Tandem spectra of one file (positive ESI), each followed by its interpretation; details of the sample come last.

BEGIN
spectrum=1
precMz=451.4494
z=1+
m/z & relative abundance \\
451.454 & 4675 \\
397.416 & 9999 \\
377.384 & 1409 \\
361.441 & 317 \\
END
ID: Tentative composition C30H59O2+. This ion alone may not settle the call. Elutes at 61.0 min.

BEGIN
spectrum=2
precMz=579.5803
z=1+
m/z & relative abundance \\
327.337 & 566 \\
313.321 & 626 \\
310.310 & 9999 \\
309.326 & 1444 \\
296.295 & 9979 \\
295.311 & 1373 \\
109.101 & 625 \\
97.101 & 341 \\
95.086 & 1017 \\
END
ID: [M+H]+ of C37H74N2O2; probably N-[2-(heptadecanoylamino)ethyl]octadecanamide, CCCCCCCCCCCCCCCCCC(=O)NCCNC(=O)CCCCCCCCCCCCCCCC or a near isomer. Likely class: Fatty Acyls. (p = 0.73). Elutes at 61.0 min.
Peak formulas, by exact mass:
327.337 C20H43N2O+
313.321 C19H41N2O+
310.310 C20H40NO+
309.326 C20H41N2+
296.295 C19H38NO+
295.311 C19H39N2+
109.101 C8H13+
95.086 C7H11+
Candidates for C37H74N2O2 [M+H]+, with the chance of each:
N-[2-(heptadecanoylamino)ethyl]octadecanamide, CCCCCCCCCCCCCCCCCC(=O)NCCNC(=O)CCCCCCCCCCCCCCCC, p=73%
other, p=27%

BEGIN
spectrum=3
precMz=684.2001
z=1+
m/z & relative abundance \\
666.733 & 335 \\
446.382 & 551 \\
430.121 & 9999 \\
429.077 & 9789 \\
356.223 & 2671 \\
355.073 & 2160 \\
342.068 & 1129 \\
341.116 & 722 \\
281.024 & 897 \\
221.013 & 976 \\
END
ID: Likely siloxane background ion. This scan alone may not settle the call. (p = 0.93). Elutes at 61.0 min.

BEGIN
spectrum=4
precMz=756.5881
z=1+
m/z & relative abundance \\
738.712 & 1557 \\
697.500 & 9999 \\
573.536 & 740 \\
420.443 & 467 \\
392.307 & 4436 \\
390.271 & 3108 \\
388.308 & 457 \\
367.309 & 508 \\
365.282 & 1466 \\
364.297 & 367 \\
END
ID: Tentative composition C43H83NO7P+. Elutes at 61.3 min.

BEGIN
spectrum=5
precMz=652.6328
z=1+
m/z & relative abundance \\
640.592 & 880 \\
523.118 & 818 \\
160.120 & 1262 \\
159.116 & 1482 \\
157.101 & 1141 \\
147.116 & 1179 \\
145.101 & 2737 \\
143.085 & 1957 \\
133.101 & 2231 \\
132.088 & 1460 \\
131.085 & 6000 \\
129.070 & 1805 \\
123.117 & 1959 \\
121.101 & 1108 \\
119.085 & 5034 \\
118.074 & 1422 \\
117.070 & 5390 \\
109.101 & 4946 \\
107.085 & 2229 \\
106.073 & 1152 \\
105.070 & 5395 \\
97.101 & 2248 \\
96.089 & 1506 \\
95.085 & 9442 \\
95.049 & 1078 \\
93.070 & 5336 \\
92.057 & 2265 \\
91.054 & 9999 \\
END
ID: Fragments with one fitting formula: 159.116 C12H15+, 157.101 C12H13+, 147.116 C11H15+, 145.101 C11H13+, 143.085 C11H11+, 133.101 C10H13+, 131.085 C10H11+, 129.070 C10H9+, 123.117 C9H15+, 121.101 C9H13+, 119.085 C9H11+, 117.070 C9H9+, 109.101 C8H13+, 107.085 C8H11+, 105.070 C8H9+, 97.101 C7H13+, 95.085 C7H11+, 93.070 C7H9+, 91.054 C7H7+. Elutes at 61.3 min.

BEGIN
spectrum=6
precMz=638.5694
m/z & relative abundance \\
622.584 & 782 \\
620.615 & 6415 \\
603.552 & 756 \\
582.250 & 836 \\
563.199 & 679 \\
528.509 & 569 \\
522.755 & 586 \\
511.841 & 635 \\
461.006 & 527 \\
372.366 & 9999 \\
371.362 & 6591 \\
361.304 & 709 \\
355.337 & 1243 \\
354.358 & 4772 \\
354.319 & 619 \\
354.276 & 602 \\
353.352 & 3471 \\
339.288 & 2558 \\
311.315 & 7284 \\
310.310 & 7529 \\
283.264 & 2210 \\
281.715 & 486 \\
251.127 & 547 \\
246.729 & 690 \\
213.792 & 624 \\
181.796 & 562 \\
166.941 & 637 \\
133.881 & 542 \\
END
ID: Tentative composition C39H76NO5+. Elutes at 61.4 min.

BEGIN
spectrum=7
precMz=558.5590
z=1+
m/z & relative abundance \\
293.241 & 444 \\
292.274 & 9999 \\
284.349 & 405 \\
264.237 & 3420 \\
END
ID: The ion is C38H72NO+. This scan alone may not settle the call. Elutes at 61.4 min.

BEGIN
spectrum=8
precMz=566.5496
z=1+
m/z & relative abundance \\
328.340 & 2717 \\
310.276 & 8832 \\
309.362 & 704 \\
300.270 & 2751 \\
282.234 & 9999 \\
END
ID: Tentative composition C36H72NO3+. This scan alone may not settle the call. Elutes at 61.4 min.

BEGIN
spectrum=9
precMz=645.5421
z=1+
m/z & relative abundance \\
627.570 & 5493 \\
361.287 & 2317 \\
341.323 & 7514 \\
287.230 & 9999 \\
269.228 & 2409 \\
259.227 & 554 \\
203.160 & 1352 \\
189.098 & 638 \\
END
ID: The ion is C41H73O5+. This scan alone may not settle the call. Much of the strong signal is not assigned to this ion. Elutes at 61.4 min.

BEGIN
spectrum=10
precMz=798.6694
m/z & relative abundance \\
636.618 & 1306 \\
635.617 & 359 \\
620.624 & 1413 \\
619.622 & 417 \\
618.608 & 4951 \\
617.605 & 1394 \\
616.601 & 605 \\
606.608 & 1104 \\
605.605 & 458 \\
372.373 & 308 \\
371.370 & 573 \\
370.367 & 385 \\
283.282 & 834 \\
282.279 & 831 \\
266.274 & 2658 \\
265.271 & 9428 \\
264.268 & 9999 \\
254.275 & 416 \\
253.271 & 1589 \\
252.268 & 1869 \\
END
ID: Likely the lipid HexCer 41:2;O2 (C47H89NO8, [M+H]+). What was isolated is the M+2 isotope of that ion. (p = 0.88). Elutes at 61.5 min.

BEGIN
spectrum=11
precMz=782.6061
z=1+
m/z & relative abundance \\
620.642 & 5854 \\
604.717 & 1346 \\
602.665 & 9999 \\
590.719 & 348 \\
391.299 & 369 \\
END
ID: Tentative composition C45H85NO7P+. This scan alone may not settle the call. Elutes at 61.5 min.

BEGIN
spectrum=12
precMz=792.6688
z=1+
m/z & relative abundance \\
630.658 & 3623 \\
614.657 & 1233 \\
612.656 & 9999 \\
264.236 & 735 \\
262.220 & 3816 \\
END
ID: Tentatively the lipid HexCer 42:2;O2 (C48H91NO8, [M+H-H2O]+). This scan alone may not settle the call. (p = 0.57). Elutes at 61.7 min.
Peak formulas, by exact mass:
614.657 C43H84N+

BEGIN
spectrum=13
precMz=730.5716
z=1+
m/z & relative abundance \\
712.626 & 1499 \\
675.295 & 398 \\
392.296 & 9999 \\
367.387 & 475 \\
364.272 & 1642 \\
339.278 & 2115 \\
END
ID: The ion is C41H81NO7P+. This scan alone may not settle the call. Elutes at 61.8 min.

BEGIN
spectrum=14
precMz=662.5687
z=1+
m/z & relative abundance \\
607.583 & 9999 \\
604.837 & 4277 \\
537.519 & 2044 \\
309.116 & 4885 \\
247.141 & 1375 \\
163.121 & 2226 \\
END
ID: The ion is C41H76NO5+. This scan alone may not settle the call. Elutes at 61.8 min.

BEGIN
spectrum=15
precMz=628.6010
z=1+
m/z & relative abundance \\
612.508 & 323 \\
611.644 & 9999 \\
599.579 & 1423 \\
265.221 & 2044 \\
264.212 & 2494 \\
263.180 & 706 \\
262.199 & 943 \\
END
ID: The ion is C42H78NO2+. This scan alone may not settle the call. Much of the strong signal is not assigned to this ion. Elutes at 62.0 min.

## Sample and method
Species: Mus musculus
Mass spectrometer: LTQ Orbitrap Velos
Sample: treatment: wild-type West Nile virus; extract: MPLEx chloroform/methanol, lipid phase; method: LC-MS/MS lipidomics, positive mode, C18 150 mm; time: 2 days; strain: C57BL/6J; material: brain cortex
Study: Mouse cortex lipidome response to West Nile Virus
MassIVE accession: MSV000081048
